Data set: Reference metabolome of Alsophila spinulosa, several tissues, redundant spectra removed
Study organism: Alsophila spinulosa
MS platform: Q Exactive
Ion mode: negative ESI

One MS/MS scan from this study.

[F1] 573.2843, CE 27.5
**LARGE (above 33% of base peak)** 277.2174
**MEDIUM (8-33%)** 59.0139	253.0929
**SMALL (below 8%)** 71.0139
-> Ranked ion formulas (unconfirmed): C28H46O10P- (92% of fragment height). Top candidate: [M-H]- of C28H47O10P. If C28H46O10P-: fragments: 277.2174 C18H29O2-, 59.0139 C2H3O2-. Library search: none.
